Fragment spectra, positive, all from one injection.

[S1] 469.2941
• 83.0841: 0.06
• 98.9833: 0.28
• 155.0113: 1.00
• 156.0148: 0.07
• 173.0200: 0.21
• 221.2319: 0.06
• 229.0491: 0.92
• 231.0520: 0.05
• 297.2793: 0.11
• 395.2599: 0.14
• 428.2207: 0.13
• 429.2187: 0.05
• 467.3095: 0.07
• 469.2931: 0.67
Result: Probably LPG O-16:1, C22H45O8P, as [M+H]+. It comes off at 8.2 min.
Peak assignments: 83.0841: C6H11+; 98.9833: H4O4P+; 173.0200: C3H10O6P+; 297.2793: C19H37O2+; 469.2931: C22H46O8P+ (precursor)

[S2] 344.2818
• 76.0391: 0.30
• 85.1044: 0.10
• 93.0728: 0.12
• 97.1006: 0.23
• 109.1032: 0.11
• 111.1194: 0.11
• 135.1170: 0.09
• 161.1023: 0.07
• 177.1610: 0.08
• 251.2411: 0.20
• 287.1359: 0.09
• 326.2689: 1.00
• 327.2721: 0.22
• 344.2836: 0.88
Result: Losses from the precursor: H2O to 326.2689. Ranked ion formulas (unconfirmed): C19H38NO4+, score 0.56. The first would be C19H37NO4 as [M+H]+. If C19H38NO4+: fragments: 326.2689 C19H36NO3+, 135.1170 C10H15+, 97.1006 C7H13+, 76.0391 C2H6NO2+. It comes off at 8.3 min.

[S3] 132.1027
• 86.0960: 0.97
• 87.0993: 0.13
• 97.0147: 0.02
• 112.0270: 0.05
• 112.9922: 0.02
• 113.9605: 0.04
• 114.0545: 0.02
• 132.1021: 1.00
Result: Tentatively Leucine, CC(C)CC(N)C(=O)O or a related isomer (C6H13NO2, [M+H]+). Likely class: Carboxylic acids and derivatives. It comes off at 8.3 min.
Possible structures for C6H13NO2 [M+H]+ (probability): Leucine, CC(C)CC(N)C(=O)O, p=0.61; Isoleucine, CCC(C)C(N)C(=O)O, p=0.07; something else, p=0.32
Peak assignments: 86.0960: C5H12N+ loss of CH2O2; 132.1021: C6H14NO2+ (precursor)

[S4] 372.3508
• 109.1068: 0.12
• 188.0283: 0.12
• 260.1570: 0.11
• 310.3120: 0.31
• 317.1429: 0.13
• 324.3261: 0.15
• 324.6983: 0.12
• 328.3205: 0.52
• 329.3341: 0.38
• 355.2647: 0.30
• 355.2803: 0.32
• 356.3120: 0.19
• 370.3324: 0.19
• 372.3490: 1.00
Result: Ion formula C22H46NO3+; adduct and structure open. A better scan would help confirm this. It comes off at 8.3 min.

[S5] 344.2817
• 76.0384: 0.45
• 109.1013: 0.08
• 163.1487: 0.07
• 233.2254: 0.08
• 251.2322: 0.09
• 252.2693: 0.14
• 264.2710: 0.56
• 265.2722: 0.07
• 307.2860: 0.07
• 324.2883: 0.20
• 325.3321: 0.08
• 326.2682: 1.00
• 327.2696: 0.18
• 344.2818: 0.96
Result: Best ion formula, uncertain: C19H38NO4+. It comes off at 8.3 min.
Peak assignments: 76.0384: C2H6NO2+; 109.1013: C8H13+; 163.1487: C12H19+; 233.2254: C17H29+; 252.2693: C17H34N+ loss of C2H4O4; 264.2710: C18H34N+ loss of CH4O4; 326.2682: C19H36NO3+ loss of H2O; 344.2818: C19H38NO4+ (precursor)

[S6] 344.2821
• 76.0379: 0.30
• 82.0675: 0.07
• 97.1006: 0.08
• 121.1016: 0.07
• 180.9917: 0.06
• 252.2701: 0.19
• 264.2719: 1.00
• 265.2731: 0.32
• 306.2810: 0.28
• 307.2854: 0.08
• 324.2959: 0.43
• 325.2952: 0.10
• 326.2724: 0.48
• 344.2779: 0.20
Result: Best ion formula, uncertain: C19H38NO4+. Some main peaks are unassigned, so the spectrum may be mixed. It comes off at 8.3 min.

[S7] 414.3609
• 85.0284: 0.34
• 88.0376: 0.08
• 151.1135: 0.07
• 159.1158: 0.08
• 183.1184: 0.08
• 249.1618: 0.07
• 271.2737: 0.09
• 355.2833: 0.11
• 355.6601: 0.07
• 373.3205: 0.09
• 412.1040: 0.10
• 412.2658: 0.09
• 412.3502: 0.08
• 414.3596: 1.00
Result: Best ion formula, uncertain: C24H48NO4+. A better scan would help confirm this. It comes off at 8.3 min.

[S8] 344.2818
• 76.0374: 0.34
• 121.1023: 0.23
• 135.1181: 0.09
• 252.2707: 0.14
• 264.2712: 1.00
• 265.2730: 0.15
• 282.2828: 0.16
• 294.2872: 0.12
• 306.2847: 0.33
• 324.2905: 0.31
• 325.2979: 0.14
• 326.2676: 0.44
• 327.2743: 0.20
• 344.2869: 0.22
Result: Best ion formula, uncertain: C19H38NO4+. It comes off at 8.3 min.

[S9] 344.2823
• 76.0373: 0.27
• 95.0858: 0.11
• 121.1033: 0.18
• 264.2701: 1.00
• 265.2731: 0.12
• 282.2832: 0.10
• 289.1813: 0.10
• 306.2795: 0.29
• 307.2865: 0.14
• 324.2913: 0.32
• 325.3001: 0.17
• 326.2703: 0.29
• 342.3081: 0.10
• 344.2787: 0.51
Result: Best ion formula, uncertain: C19H38NO4+. It comes off at 8.4 min.

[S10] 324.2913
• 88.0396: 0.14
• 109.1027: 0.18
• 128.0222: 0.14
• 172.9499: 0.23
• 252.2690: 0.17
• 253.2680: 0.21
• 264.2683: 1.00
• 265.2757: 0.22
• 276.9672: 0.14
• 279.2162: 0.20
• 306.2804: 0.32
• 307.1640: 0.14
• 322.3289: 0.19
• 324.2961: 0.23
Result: Best ion formula, uncertain: C20H38NO2+. It comes off at 8.4 min.

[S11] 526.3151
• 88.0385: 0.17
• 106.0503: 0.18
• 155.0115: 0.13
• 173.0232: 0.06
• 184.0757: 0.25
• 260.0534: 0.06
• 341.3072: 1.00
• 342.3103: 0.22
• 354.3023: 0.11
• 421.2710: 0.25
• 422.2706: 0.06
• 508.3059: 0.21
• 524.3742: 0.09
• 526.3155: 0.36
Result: Probably LPS 18:0, C24H48NO9P, as [M+H]+. It comes off at 8.4 min.
Peak assignments: 88.0385: C3H6NO2+; 106.0503: C3H8NO3+; 184.0757: C12H10NO+; 341.3072: C21H41O3+; 354.3023: C21H40NO3+; 421.2710: C21H42O6P+; 508.3059: C24H47NO8P+ loss of H2O; 526.3155: C24H49NO9P+ (precursor)

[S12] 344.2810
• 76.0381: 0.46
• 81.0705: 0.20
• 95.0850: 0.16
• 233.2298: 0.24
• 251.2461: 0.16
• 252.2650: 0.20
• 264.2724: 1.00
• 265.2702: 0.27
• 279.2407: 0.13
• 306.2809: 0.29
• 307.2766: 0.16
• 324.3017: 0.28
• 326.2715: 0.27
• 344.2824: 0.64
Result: Best ion formula, uncertain: C19H38NO4+. It comes off at 8.4 min.

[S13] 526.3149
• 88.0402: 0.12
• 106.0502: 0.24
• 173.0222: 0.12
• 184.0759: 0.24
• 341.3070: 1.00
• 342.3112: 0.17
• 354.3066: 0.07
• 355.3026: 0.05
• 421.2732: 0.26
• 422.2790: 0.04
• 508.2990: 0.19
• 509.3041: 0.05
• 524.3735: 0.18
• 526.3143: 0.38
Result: Probably LPS 18:0, C24H48NO9P, as [M+H]+. It comes off at 8.4 min.
Peak assignments: 88.0402: C3H6NO2+; 106.0502: C3H8NO3+; 184.0759: C12H10NO+; 341.3070: C21H41O3+; 421.2732: C21H42O6P+; 508.2990: C24H47NO8P+ loss of H2O; 526.3143: C24H49NO9P+ (precursor)

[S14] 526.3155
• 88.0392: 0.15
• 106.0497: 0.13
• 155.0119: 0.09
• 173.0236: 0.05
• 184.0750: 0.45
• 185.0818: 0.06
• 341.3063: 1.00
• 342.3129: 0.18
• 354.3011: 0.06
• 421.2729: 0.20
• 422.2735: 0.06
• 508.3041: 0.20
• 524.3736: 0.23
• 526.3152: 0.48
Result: Tentatively the lipid LPS 18:0 (C24H48NO9P, [M+H]+). It comes off at 8.4 min.
Peak assignments: 88.0392: C3H6NO2+; 106.0497: C3H8NO3+; 185.0818: C9H13O4+; 341.3063: C21H41O3+; 354.3011: C21H40NO3+; 421.2729: C21H42O6P+; 508.3041: C24H47NO8P+ loss of H2O; 526.3152: C24H49NO9P+ (precursor)

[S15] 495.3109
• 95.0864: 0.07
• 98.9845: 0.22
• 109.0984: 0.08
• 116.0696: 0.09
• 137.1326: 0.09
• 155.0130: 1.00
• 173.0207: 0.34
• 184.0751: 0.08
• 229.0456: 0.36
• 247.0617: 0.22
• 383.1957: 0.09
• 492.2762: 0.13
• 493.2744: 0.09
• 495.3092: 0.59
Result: Tentatively the lipid LPG O-18:2 (C24H47O8P, [M+H]+). A better scan would help confirm this. It comes off at 8.4 min.
Peak assignments: 95.0864: C7H11+; 98.9845: H4O4P+; 137.1326: C10H17+; 173.0207: C3H10O6P+; 229.0456: C6H14O7P+; 495.3092: C24H48O8P+ (precursor)

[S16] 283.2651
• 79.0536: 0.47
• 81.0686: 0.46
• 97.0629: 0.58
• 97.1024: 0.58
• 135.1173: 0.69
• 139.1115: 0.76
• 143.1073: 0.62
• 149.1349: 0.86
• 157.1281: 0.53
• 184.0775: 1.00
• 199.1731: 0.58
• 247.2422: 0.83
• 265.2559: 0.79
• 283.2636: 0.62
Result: Losses from the precursor: H2O to 265.2559, 2 H2O to 247.2422. Small ions: 97.1024 C7H13+. It comes off at 8.5 min.

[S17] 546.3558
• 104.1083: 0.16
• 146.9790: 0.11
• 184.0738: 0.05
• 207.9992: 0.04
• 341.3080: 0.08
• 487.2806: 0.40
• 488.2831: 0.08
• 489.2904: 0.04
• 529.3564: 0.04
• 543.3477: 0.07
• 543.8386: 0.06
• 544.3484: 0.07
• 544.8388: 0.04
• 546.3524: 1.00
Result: Tentatively the lipid LPC 18:0 (C26H54NO7P, [M+Na]+). It comes off at 8.5 min.
Peak assignments: 104.1083: C5H14NO+; 487.2806: C23H45NaO7P+ loss of C3H9N; 489.2904: C23H47NaO7P+ loss of C3H7N; 546.3524: C26H54NNaO7P+ (precursor)

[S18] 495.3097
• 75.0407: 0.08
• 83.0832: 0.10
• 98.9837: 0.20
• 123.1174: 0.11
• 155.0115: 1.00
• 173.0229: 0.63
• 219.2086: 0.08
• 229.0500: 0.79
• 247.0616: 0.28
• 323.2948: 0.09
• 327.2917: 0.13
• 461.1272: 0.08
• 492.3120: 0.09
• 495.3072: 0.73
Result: Probably LPG O-18:2, C24H47O8P, as [M+H]+. It comes off at 8.5 min.
Peak assignments: 98.9837: H4O4P+; 123.1174: C9H15+; 219.2086: C16H27+; 323.2948: C21H39O2+; 327.2917: C20H39O3+; 495.3072: C24H48O8P+ (precursor)

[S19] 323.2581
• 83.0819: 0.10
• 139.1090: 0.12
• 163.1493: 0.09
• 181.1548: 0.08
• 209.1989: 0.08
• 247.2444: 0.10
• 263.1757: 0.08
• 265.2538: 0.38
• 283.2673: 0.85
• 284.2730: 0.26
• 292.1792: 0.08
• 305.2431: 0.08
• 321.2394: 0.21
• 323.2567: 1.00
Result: Best ion formula, uncertain: C20H35O3+. It comes off at 8.5 min.

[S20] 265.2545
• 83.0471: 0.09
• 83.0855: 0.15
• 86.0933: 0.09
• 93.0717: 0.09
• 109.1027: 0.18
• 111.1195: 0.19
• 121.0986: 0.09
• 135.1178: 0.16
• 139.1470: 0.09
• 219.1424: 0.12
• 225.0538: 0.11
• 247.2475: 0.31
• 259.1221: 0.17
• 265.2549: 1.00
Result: Best ion formula, uncertain: C18H33O+. It comes off at 8.5 min.

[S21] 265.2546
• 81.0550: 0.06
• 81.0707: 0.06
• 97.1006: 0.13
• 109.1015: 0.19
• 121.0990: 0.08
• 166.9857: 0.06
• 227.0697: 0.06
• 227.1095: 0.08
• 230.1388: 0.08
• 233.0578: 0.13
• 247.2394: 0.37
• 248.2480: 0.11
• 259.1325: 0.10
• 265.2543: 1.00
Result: Best ion formula, uncertain: C18H33O+. It comes off at 8.5 min.

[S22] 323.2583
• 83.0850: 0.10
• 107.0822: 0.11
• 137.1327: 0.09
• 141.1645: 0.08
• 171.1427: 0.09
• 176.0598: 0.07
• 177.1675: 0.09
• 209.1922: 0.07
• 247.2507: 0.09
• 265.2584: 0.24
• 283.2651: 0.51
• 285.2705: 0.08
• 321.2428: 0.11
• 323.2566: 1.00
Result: Best ion formula, uncertain: C20H35O3+. It comes off at 8.5 min.

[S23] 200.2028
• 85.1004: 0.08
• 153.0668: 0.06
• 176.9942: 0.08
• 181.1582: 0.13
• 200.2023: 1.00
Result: Best ion formula, uncertain: C12H26NO+. A better scan would help confirm this. It comes off at 8.5 min.

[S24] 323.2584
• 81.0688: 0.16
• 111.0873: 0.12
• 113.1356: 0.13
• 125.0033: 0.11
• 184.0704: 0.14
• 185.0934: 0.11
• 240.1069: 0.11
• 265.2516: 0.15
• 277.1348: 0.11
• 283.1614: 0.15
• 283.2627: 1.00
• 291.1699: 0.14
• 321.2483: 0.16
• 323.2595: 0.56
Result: Best ion formula, uncertain: C20H35O3+. It comes off at 8.5 min.

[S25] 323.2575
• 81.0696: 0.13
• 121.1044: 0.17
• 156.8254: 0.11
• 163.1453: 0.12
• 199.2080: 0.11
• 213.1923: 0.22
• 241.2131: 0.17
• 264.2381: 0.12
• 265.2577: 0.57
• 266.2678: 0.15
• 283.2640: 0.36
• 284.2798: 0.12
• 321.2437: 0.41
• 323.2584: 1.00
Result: Best ion formula, uncertain: C20H35O3+. Some main peaks are unassigned, so the spectrum may be mixed. It comes off at 8.6 min.

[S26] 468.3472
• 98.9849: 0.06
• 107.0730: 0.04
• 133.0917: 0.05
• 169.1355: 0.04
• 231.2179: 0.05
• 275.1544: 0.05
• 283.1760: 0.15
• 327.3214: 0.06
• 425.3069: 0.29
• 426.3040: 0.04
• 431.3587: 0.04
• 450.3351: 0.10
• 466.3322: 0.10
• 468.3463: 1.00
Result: Ion formula C23H51NO6P+; adduct and structure open. A better scan would help confirm this. It comes off at 8.6 min.

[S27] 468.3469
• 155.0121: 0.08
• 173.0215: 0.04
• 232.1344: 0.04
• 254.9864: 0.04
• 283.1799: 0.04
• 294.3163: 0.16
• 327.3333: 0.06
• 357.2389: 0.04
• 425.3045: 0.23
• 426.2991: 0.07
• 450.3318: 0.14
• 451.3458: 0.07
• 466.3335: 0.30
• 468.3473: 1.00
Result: Ion formula C23H51NO6P+; adduct and structure open. Likely class: Glycerophospholipids. It comes off at 8.6 min.
Peak assignments: 294.3163: C20H40N+; 357.2389: C16H38O6P+; 425.3045: C21H46O6P+ loss of C2H5N; 426.2991: C20H45NO6P+ loss of C3H6; 450.3318: C23H49NO5P+ loss of H2O; 468.3473: C23H51NO6P+ (precursor)

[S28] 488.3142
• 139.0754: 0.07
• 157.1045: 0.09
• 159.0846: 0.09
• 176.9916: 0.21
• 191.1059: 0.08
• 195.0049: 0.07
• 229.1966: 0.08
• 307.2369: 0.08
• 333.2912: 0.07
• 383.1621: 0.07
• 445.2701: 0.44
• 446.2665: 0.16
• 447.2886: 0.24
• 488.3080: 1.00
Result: Tentatively the lipid LPE O-18:1 (C23H48NO6P, [M+Na]+). A better scan would help confirm this. It comes off at 8.7 min.
Peak assignments: 139.0754: C8H11O2+; 176.9916: C3H7NaO5P+; 229.1966: C17H25+; 445.2701: C21H43NaO6P+ loss of C2H5N; 446.2665: C20H42NNaO6P+ loss of C3H6; 488.3080: C23H48NNaO6P+ (precursor)

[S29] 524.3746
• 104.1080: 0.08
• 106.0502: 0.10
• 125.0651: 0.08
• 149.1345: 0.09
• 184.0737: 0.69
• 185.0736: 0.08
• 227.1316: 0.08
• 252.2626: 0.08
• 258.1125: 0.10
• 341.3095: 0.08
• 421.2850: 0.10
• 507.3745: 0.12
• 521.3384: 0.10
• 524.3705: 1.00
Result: Best ion formula, uncertain: C26H55NO7P+. Likely class: Glycerophospholipids. It comes off at 8.7 min.
Peak assignments: 104.1080: C5H14NO+; 106.0502: C3H8NO3+; 421.2850: C25H42O3P+; 524.3705: C26H55NO7P+ (precursor)

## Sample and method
Sample origin: Mus musculus
Instrument: maXis
Preparation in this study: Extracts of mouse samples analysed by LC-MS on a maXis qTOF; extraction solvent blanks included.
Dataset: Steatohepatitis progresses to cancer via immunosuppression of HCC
